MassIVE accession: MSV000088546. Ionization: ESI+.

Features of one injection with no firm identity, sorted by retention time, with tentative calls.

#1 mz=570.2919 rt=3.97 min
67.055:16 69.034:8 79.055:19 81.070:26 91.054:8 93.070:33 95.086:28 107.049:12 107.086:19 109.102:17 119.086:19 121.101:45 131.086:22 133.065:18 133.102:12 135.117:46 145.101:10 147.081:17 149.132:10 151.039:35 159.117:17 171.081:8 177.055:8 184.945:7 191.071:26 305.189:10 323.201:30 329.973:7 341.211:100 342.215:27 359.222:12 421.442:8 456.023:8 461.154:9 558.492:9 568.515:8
Ion C28H44NO11+, likely [M+NH4]+ of C28H40O11; structure open. (p = 0.88).
Assigned peaks: 67.055 C5H7+ | 69.034 C4H5O+ | 79.055 C6H7+ | 81.070 C6H9+ | 91.054 C7H7+ | 93.070 C7H9+ | 95.086 C7H11+ | 107.049 C7H7O+ | 107.086 C8H11+ | 109.102 C8H13+ | 119.086 C9H11+ | 121.101 C9H13+ | 131.086 C10H11+ | 133.065 C9H9O+ | 133.102 C10H13+ | 135.117 C10H15+ | 145.101 C11H13+ | 147.081 C10H11O+ | 149.132 C11H17+ | 151.039 C8H7O3+ | 159.117 C12H15+ | 171.081 C12H11O+ | 177.055 C10H9O3+ | 191.071 C11H11O3+ | 341.211 C22H29O3+ | 359.222 C22H31O4+

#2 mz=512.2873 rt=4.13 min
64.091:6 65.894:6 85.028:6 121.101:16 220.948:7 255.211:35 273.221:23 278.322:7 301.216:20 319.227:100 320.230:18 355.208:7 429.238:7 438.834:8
Ion C26H42NO9+, likely [M+NH4]+ of C26H38O9; structure open. (p = 0.83).
Assigned peaks: 85.028 C4H5O2+ | 121.101 C9H13+ | 255.211 C19H27+ | 273.221 C19H29O+ | 301.216 C20H29O2+ | 319.227 C20H31O3+

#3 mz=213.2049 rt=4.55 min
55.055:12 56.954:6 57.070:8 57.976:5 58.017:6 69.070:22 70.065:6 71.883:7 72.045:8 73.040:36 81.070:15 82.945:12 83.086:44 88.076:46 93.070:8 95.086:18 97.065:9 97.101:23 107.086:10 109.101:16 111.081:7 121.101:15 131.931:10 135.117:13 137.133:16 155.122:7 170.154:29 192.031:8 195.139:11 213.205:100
Ion formula probably C13H26NO+. The selected precursor is its M+1 isotope peak. (p = 0.73)
